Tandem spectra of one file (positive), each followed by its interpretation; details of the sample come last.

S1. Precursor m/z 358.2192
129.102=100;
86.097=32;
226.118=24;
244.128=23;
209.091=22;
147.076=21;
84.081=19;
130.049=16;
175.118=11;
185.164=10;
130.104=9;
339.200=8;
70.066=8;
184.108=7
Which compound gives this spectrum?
Small ions: 86.097 C5H12N+, 84.081 C5H10N+, 70.066 C4H8N+. Often a marker: 86.097 (leucine or isoleucine immonium), 84.081 (lysine or pipecolate immonium); isomers are possible. Observed at 3.0 min.

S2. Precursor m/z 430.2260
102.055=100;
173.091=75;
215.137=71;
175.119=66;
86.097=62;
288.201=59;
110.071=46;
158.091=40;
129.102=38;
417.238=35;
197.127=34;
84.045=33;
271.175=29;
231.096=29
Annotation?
Small ions: 86.097 C5H12N+, 84.045 C4H6NO+. Often a marker: 86.097 (leucine or isoleucine immonium), 84.045 (glutamate or glutamine fragment); isomers are possible. Observed at 3.3 min.

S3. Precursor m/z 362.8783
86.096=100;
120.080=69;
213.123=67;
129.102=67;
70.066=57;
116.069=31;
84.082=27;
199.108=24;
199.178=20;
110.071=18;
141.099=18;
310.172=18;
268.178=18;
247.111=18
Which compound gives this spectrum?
Small ions: 84.082 C5H10N+, 70.066 C4H8N+. Often a marker: 84.082 (lysine or pipecolate immonium), 70.066 (proline immonium); isomers are possible. Observed at 3.2 min.

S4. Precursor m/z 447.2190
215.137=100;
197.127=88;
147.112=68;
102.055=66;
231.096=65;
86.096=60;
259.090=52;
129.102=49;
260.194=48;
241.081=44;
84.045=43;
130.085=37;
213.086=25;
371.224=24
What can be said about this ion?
Small ions: 86.096 C5H12N+, 84.045 C4H6NO+. Often a marker: 86.096 (leucine or isoleucine immonium), 84.045 (glutamate or glutamine fragment); isomers are possible. Observed at 3.2 min.

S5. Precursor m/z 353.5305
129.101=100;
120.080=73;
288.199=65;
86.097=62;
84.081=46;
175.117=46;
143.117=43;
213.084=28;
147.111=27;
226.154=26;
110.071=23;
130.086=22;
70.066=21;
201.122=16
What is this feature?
Small ions: 86.097 C5H12N+, 84.081 C5H10N+, 70.066 C4H8N+. Often a marker: 86.097 (leucine or isoleucine immonium), 84.081 (lysine or pipecolate immonium), 70.066 (proline immonium); isomers are possible. Observed at 3.3 min.

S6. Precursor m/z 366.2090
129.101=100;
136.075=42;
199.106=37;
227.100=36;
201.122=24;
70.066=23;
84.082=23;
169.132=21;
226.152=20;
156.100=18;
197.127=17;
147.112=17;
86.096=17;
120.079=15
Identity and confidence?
Unknown. Observed at 3.2 min.

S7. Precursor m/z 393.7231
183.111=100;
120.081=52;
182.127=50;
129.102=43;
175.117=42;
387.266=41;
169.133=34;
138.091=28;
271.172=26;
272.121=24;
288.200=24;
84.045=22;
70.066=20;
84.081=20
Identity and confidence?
Small ions: 84.081 C5H10N+, 84.045 C4H6NO+, 70.066 C4H8N+. Often a marker: 84.081 (lysine or pipecolate immonium), 84.045 (glutamate or glutamine fragment), 70.066 (proline immonium); isomers are possible. Observed at 3.2 min.

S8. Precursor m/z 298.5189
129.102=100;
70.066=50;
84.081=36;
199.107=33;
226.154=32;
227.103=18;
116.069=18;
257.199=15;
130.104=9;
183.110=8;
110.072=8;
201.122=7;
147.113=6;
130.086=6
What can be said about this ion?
Small ions: 84.081 C5H10N+. Often a marker: 84.081 (lysine or pipecolate immonium); isomers are possible. Observed at 3.0 min.

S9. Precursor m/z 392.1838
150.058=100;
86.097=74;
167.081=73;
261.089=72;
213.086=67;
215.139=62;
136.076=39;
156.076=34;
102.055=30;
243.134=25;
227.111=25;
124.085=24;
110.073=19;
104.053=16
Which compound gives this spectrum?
Tentative composition C19H26N3O6+. A better scan would help confirm this. Observed at 2.9 min.

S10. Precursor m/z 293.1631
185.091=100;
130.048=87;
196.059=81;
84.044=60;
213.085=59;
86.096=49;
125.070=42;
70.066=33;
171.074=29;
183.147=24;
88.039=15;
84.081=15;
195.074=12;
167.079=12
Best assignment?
Small ions: 88.039 C3H6NO2+, 86.096 C5H12N+, 84.081 C5H10N+, 84.044 C4H6NO+, 70.066 C4H8N+. Often a marker: 86.096 (leucine or isoleucine immonium), 84.044 (glutamate or glutamine fragment), 70.066 (proline immonium); isomers are possible. Observed at 3.2 min.

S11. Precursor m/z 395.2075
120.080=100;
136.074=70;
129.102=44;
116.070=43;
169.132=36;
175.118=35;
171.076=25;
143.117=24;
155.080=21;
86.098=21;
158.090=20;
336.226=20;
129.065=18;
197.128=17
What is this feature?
Unassigned. Observed at 3.1 min.

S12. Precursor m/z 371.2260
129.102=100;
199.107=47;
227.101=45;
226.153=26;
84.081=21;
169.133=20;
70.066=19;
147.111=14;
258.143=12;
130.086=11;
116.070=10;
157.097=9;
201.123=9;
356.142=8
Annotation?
Small ions: 84.081 C5H10N+. Often a marker: 84.081 (lysine or pipecolate immonium); isomers are possible. Observed at 3.1 min.

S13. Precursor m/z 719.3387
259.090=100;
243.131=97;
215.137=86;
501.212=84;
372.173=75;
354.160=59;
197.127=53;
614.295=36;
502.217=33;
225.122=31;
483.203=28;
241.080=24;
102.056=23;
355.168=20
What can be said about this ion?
Small ions: 102.056 C4H8NO2+. Observed at 3.3 min.

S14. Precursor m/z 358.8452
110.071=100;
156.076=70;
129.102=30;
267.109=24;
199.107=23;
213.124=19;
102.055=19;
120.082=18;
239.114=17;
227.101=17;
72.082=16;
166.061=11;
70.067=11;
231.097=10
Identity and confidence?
Small ions: 120.082 C8H10N+, 110.071 C5H8N3+, 102.055 C4H8NO2+. Often a marker: 120.082 (phenylalanine immonium), 110.071 (histidine immonium); isomers are possible. Observed at 2.9 min.

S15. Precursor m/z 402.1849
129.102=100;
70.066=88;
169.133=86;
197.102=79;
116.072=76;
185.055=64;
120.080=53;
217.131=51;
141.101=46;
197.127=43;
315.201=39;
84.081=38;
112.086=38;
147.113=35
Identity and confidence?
Small ions: 116.072 C5H10NO2+, 84.081 C5H10N+, 70.066 C4H8N+. Often a marker: 84.081 (lysine or pipecolate immonium), 70.066 (proline immonium); isomers are possible. Observed at 3.3 min.

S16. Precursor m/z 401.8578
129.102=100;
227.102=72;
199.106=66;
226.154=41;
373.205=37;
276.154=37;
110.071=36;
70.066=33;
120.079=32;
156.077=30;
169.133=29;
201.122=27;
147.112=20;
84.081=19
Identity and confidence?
Small ions: 84.081 C5H10N+, 70.066 C4H8N+. Often a marker: 84.081 (lysine or pipecolate immonium), 70.066 (proline immonium); isomers are possible. Observed at 3.1 min.

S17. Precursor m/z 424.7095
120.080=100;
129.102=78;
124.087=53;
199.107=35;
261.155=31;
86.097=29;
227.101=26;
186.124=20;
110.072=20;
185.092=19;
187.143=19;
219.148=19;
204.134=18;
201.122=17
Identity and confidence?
Small ions: 110.072 C5H8N3+, 86.097 C5H12N+. Often a marker: 110.072 (histidine immonium), 86.097 (leucine or isoleucine immonium); isomers are possible. Observed at 3.0 min.

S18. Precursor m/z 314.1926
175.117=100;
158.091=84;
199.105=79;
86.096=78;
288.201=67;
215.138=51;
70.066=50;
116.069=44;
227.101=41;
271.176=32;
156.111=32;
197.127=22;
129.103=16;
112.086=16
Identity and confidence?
Small ions: 70.066 C4H8N+. Often a marker: 70.066 (proline immonium); isomers are possible. Observed at 3.3 min.

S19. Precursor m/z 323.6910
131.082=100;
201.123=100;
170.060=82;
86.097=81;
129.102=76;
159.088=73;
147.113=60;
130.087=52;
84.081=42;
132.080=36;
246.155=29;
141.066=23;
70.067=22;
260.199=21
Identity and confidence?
Small ions: 86.097 C5H12N+, 84.081 C5H10N+. Often a marker: 86.097 (leucine or isoleucine immonium), 84.081 (lysine or pipecolate immonium); isomers are possible. Observed at 2.9 min.

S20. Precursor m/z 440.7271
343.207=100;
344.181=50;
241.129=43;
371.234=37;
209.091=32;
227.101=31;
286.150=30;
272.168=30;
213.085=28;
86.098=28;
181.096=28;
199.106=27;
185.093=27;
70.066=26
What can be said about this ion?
Small ions: 70.066 C4H8N+. Often a marker: 70.066 (proline immonium); isomers are possible. Observed at 3.1 min.

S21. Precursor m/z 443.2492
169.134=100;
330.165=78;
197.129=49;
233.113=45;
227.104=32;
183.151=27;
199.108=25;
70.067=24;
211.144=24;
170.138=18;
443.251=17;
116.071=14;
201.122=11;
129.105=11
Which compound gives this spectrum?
Small ions: 116.071 C5H10NO2+. Observed at 2.8 min.

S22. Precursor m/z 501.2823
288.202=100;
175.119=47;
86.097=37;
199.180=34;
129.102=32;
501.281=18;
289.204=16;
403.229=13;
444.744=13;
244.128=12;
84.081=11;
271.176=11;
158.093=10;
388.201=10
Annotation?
Small ions: 158.093 C6H12N3O2+, 86.097 C5H12N+, 84.081 C5H10N+. Often a marker: 86.097 (leucine or isoleucine immonium); isomers are possible. Observed at 3.0 min.

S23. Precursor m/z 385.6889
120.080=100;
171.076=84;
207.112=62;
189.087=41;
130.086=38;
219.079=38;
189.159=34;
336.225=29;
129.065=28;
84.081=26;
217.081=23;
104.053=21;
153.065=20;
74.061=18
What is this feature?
Small ions: 84.081 C5H10N+, 74.061 C3H8NO+. Often a marker: 84.081 (lysine or pipecolate immonium); isomers are possible. Observed at 3.1 min.

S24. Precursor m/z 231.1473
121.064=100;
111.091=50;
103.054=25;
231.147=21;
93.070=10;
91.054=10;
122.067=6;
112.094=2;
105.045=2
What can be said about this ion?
Small ions: 103.054 C8H7+, 93.070 C7H9+, 91.054 C7H7+. Observed at 3.1 min.

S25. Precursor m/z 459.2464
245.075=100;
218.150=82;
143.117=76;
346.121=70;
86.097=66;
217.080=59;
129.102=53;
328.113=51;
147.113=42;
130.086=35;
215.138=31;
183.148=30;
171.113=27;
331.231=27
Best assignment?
Small ions: 86.097 C5H12N+. Often a marker: 86.097 (leucine or isoleucine immonium); isomers are possible. Observed at 3.3 min.

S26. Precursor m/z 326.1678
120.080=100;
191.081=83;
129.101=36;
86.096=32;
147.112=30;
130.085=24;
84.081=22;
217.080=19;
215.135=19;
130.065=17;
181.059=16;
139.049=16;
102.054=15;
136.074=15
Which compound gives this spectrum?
Small ions: 86.096 C5H12N+, 84.081 C5H10N+. Often a marker: 86.096 (leucine or isoleucine immonium), 84.081 (lysine or pipecolate immonium); isomers are possible. Observed at 3.2 min.

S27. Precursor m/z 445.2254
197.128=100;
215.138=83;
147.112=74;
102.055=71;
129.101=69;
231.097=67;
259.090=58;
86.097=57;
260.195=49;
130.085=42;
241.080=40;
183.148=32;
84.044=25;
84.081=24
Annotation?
Small ions: 86.097 C5H12N+, 84.081 C5H10N+, 84.044 C4H6NO+. Often a marker: 86.097 (leucine or isoleucine immonium), 84.081 (lysine or pipecolate immonium), 84.044 (glutamate or glutamine fragment); isomers are possible. Observed at 3.2 min.

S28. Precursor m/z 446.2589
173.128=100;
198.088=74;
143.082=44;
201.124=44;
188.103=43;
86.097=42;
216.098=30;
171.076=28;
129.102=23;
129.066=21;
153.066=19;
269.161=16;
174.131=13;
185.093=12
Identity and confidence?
Small ions: 143.082 C6H11N2O2+, 86.097 C5H12N+. Often a marker: 86.097 (leucine or isoleucine immonium); isomers are possible. Observed at 2.9 min.

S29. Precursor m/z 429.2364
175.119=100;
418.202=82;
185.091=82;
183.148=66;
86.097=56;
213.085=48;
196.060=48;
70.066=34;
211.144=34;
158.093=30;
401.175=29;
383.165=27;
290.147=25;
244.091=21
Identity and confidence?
Small ions: 158.093 C6H12N3O2+, 86.097 C5H12N+, 70.066 C4H8N+. Often a marker: 86.097 (leucine or isoleucine immonium), 70.066 (proline immonium); isomers are possible. Observed at 3.0 min.

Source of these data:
Source given for the study: food metagenome
Instrument: maXis
Material: beef
Extract: ethanol
Method: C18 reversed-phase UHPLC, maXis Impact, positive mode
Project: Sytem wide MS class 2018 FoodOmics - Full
